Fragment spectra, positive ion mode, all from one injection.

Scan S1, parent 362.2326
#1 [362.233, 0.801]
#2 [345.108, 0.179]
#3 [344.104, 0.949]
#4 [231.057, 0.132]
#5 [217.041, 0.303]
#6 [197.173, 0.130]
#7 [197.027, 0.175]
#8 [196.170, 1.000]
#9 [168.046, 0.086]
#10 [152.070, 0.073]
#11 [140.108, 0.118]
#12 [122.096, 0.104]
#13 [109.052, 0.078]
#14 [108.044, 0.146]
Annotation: Best ion formula, uncertain: C21H32NO4+. RT 3.9 min.

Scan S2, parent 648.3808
#1 [632.359, 0.175]
#2 [631.353, 0.456] [C28H55O15+]
#3 [354.124, 0.131]
#4 [333.145, 0.182]
#5 [332.141, 0.649] [C22H20O3+•]
#6 [329.155, 0.211] [C23H21O2+]
#7 [177.113, 0.540]
#8 [175.098, 0.256]
#9 [155.070, 0.546] [C8H11O3+]
#10 [133.086, 1.000] [C6H13O3+]
#11 [111.045, 0.223]
#12 [99.046, 0.211]
#13 [89.060, 0.533] [C4H9O2+]
#14 [87.044, 0.333] [C4H7O2+]
Annotation: Best ion formula, uncertain: C28H58NO15+. Estimated probability 0.87. RT 3.9 min.

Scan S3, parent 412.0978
#1 [334.147, 0.023]
#2 [333.144, 0.180]
#3 [332.141, 1.000] [C17H19FN3O3+ (*N1CCN(c2cc3c(cc2F)c(=O)c(C(=O)O)cn3C2CC2)CC1)]
#4 [315.133, 0.161]
#5 [314.130, 0.917] [C17H17FN3O2+]
#6 [231.057, 0.097] [C12H8FN2O2+]
Annotation: Likely sulfociprofloxacin, O=C(O)c1cn(C2CC2)c2cc(N3CCN(S(=O)(=O)O)CC3)c(F)cc2c1=O (C17H18FN3O6S, [M+H]+). Class: Quinolines and derivatives. Estimated probability 0.77. RT 3.9 min.
Ranked candidates for C17H18FN3O6S [M+H]+: sulfociprofloxacin, O=C(O)c1cn(C2CC2)c2cc(N3CCN(S(=O)(=O)O)CC3)c(F)cc2c1=O (0.77); not listed (0.23)

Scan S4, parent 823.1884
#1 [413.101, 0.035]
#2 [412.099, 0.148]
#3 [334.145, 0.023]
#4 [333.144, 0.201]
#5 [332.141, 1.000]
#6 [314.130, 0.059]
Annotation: Best ion formula, uncertain: C34H37F2N6O12S2+. Estimated probability 0.75. RT 3.9 min.
Ranked candidates for C17H18FN3O6S [2M+H]+: sulfociprofloxacin, O=C(O)c1cn(C2CC2)c2cc(N3CCN(S(=O)(=O)O)CC3)c(F)cc2c1=O (0.30); not listed (0.70)

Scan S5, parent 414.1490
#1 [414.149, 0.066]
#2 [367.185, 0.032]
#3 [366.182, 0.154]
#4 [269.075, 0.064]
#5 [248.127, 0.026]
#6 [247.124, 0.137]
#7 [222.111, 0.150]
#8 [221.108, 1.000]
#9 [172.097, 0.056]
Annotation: Ion C21H24N3O4S+, likely [M+H]+ of C21H23N3O4S; structure open. RT 4.0 min.

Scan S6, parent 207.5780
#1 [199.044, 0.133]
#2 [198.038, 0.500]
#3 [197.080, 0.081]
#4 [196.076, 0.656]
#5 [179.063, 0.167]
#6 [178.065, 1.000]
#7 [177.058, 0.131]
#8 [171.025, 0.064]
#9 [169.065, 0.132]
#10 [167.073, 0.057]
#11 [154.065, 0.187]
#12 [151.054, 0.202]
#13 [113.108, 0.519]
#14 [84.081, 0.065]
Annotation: No formula scored well. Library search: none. RT 4.0 min.

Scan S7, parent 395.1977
#1 [395.195, 0.032] [C23H27N2O4+ (precursor)]
#2 [393.168, 0.091]
#3 [392.162, 0.064]
#4 [375.154, 0.141]
#5 [374.152, 0.084]
#6 [273.133, 0.040]
#7 [272.127, 0.359]
#8 [271.121, 1.000] [C16H17NO3+•]
#9 [262.068, 0.034]
#10 [261.071, 0.065]
#11 [226.123, 0.154] [C15H16NO+]
#12 [212.108, 0.093] [C14H14NO+]
#13 [140.143, 0.061] [C9H18N+]
#14 [120.082, 0.041] [C8H10N+]
Annotation: Best ion formula, uncertain: C23H27N2O4+. A better scan would help confirm this. Estimated probability 0.80. RT 4.0 min.

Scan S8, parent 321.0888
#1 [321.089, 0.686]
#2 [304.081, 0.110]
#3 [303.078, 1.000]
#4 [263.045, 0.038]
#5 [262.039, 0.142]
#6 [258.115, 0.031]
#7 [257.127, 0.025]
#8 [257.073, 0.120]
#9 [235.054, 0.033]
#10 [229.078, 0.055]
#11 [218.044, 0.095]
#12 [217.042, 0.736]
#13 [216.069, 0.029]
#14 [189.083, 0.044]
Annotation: Likely metal adduct ion. Estimated probability 0.70. RT 4.1 min.

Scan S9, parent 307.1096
#1 [307.109, 0.667] [C15H16FN2O4+ (precursor)]
#2 [290.102, 0.105]
#3 [289.099, 1.000] [C15H14FN2O3+]
#4 [261.103, 0.020]
#5 [248.059, 0.083]
#6 [247.092, 0.020]
#7 [235.051, 0.044] [C11H8FN2O3+]
#8 [218.045, 0.085]
#9 [217.042, 0.967] [C11H6FN2O2+]
#10 [164.071, 0.021]
#11 [124.077, 0.028]
Annotation: Ion C15H16FN2O4+, likely [M+H]+ of C15H15FN2O4; structure open. Estimated probability 0.88. RT 4.1 min.

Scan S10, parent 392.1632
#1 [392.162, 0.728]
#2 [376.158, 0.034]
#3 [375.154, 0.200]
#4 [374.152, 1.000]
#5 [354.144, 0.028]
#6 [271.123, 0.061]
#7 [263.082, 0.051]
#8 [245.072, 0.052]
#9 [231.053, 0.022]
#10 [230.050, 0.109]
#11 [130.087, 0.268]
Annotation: Precursor loses H2O to 374.152. Low-mass fragments fit 130.087 C6H12NO2+. Ranked ion formulas (unconfirmed): C19H26N3O4S+ 0.11. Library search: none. RT 4.2 min.

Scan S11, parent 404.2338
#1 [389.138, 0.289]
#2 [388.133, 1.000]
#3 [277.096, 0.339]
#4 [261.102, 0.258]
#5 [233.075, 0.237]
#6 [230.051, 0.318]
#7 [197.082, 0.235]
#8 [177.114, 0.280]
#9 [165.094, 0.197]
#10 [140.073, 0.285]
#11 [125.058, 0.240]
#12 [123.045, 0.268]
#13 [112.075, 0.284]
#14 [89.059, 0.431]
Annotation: Low-mass fragments fit 89.059 C4H9O2+. Commonly read as 89.059 (polyethylene glycol unit), though other structures fit. No formula scored well. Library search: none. RT 4.2 min.

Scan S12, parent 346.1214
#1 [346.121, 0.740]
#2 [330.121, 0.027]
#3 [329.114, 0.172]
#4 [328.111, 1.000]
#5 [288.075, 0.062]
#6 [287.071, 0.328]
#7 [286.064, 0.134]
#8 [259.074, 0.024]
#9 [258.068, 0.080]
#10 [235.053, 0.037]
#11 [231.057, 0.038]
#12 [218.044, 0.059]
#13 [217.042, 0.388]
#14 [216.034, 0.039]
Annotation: Composition C17H17FN3O4+; not identified further. RT 4.2 min.

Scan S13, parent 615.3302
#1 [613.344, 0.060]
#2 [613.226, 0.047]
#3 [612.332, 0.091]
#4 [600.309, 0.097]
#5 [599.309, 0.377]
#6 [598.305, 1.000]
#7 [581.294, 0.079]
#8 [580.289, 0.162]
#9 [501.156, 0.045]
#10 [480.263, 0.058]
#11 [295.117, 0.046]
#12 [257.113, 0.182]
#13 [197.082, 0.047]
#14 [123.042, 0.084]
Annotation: No formula scored well. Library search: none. RT 4.3 min.

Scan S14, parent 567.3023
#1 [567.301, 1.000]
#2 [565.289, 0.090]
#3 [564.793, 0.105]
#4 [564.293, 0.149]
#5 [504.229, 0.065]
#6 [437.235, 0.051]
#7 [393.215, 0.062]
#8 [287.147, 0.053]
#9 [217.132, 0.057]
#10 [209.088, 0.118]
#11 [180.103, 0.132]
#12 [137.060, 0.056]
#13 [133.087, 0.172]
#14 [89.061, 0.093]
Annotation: No formula scored well. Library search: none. RT 4.3 min.

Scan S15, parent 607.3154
#1 [607.313, 0.239] [C33H43N4O7+ (precursor)]
#2 [589.309, 0.067]
#3 [483.239, 0.041] [C28H35O7+]
#4 [482.236, 0.032]
#5 [466.233, 0.049] [C26H32N3O5+]
#6 [465.229, 0.068]
#7 [464.221, 0.096] [C31H30NO3+]
#8 [438.204, 0.042]
#9 [345.172, 0.034]
#10 [344.172, 0.255]
#11 [343.167, 1.000] [C22H21N3O+•]
#12 [303.133, 0.036]
#13 [180.103, 0.052]
#14 [89.059, 0.035]
Annotation: Ion C33H43N4O7+, likely [M+H]+ of C33H42N4O7; structure open. Class: Tetrapyrroles and derivatives. Estimated probability 0.82. RT 4.3 min.

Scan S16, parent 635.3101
#1 [635.306, 0.225] [C34H43N4O8+ (precursor)]
#2 [633.339, 0.459]
#3 [511.232, 0.036]
#4 [510.228, 0.071] [C32H32NO5+]
#5 [467.246, 0.064]
#6 [466.236, 0.028]
#7 [345.173, 0.045]
#8 [344.172, 0.253]
#9 [343.167, 1.000] [C22H21N3O+•]
#10 [319.167, 0.026]
#11 [209.081, 0.032]
#12 [194.082, 0.027]
#13 [180.104, 0.044]
#14 [166.087, 0.041] [C9H12NO2+]
Annotation: Best ion formula, uncertain: C34H43N4O8+. A better scan would help confirm this. Estimated probability 0.68. RT 4.3 min.

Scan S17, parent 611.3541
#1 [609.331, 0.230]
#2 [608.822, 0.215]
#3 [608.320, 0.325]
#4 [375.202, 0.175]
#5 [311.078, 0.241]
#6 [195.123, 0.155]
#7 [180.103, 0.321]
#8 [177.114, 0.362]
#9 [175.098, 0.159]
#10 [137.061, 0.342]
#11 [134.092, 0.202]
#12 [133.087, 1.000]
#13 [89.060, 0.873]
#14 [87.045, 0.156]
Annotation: Low-mass fragments fit 89.060 C4H9O2+. Commonly read as 89.060 (polyethylene glycol unit), though other structures fit. No formula scored well. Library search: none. RT 4.4 min.

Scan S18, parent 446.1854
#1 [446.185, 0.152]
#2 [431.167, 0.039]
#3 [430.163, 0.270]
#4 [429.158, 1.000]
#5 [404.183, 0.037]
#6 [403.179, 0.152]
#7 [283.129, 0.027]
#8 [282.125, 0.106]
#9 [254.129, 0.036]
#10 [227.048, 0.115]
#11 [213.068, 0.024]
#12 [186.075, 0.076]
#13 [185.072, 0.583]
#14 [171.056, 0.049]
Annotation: Precursor loses NH3 to 429.158, HNCO to 403.179. No formula scored well. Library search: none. RT 4.4 min.

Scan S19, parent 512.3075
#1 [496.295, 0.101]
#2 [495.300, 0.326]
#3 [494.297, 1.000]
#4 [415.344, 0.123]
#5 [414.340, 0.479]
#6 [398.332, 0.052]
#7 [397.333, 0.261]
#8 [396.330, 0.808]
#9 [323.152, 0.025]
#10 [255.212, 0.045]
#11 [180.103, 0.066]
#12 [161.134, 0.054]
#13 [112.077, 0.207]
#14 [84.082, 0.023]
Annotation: Ion C27H46NO6S+, likely [M+H]+ of C27H45NO6S; structure open. RT 4.5 min.

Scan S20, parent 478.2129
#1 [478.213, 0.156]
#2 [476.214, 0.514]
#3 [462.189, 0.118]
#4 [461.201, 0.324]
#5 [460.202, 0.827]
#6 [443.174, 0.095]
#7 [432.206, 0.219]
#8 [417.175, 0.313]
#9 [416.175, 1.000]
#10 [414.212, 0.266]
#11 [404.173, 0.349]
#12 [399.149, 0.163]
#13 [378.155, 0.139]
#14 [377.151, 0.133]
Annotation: Precursor loses H2O to 460.202, CH2O2 to 432.206. No formula scored well. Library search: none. RT 4.5 min.

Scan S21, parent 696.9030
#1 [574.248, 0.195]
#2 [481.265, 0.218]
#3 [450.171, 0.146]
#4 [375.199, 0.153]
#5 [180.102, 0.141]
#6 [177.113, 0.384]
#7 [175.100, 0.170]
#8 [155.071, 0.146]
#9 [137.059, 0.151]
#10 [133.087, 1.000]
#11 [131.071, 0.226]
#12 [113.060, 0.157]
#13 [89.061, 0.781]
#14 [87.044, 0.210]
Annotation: Low-mass fragments fit 113.060 C6H9O2+, 87.044 C4H7O2+. No formula scored well. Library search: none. RT 4.5 min.

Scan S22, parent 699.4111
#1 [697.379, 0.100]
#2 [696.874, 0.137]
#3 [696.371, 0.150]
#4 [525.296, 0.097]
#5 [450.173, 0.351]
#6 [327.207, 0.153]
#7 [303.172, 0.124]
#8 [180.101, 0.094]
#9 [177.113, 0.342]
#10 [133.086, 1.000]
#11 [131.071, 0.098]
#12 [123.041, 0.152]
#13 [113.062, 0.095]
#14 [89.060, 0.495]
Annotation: Low-mass fragments fit 133.086 C6H13O3+, 131.071 C6H11O3+. Commonly read as 133.086 (polyethylene glycol unit), though other structures fit. No formula scored well. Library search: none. RT 4.5 min.

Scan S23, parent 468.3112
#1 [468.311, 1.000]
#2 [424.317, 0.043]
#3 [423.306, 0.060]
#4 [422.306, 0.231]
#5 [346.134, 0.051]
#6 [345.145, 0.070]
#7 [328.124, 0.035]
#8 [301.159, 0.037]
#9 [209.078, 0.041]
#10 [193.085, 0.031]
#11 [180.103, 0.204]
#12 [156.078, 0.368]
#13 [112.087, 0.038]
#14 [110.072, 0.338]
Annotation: Precursor loses CH2O2 to 422.306. No formula scored well. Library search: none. RT 4.6 min.

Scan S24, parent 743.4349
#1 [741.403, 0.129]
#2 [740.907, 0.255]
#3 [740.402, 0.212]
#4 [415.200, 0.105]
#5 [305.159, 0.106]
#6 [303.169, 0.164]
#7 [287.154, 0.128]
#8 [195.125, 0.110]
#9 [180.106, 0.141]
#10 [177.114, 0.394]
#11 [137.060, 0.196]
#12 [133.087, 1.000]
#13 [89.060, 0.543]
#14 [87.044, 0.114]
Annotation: Low-mass fragments fit 89.060 C4H9O2+, 87.044 C4H7O2+. Commonly read as 89.060 (polyethylene glycol unit), though other structures fit. No formula scored well. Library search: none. RT 4.6 min.

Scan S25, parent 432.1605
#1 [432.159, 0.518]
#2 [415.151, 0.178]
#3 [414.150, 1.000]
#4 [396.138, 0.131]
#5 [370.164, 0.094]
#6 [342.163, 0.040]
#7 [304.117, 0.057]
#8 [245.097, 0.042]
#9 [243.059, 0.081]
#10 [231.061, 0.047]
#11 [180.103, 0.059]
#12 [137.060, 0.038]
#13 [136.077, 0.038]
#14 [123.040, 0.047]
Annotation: Precursor loses H2O to 414.150, 2 H2O to 396.138. No formula scored well. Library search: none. RT 4.6 min.

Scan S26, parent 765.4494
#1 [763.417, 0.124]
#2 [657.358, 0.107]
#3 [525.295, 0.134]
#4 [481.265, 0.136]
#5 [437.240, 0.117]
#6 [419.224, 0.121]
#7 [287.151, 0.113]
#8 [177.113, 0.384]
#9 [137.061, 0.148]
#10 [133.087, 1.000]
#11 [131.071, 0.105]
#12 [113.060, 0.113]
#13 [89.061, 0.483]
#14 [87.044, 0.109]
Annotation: Low-mass fragments fit 131.071 C6H11O3+, 113.060 C6H9O2+, 87.044 C4H7O2+. No formula scored well. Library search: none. RT 4.6 min.

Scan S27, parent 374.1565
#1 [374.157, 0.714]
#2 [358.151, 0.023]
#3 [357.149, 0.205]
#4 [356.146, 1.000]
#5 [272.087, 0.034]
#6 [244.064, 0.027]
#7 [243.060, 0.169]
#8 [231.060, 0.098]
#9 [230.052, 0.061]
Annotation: Precursor loses H2O to 356.146. Ranked ion formulas (unconfirmed): C15H24N3O8+ 0.55. Top candidate: [M+H]+ of C15H23N3O8. Under C15H24N3O8+: main product ions: 356.146 C15H22N3O7+, 243.060 C9H11N2O6+. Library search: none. RT 4.7 min.

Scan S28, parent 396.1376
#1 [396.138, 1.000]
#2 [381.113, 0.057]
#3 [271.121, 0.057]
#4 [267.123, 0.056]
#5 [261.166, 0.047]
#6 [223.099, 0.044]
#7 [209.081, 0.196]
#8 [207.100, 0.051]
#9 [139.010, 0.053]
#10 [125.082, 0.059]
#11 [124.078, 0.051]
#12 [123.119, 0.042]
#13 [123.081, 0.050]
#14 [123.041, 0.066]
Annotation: Low-mass fragments fit 125.082 C5H9N4+. No formula scored well. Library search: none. RT 4.7 min.

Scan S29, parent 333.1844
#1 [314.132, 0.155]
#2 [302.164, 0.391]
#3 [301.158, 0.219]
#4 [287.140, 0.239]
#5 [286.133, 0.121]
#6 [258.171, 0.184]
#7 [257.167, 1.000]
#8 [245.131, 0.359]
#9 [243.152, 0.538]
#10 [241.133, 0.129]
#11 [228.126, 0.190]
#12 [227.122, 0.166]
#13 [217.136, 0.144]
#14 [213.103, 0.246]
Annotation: Probably not a sample metabolite as such: calcium adduct ion, CaC17H29N2O2+. Estimated probability 0.59. RT 4.7 min.

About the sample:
Source given for the study: Homo sapiens
Mass spectrometer: maXis
Extract: ethanol
Method: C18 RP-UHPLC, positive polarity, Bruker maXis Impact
Project: CIAO C18-LC-MS/MS Positive Polarity
Accession: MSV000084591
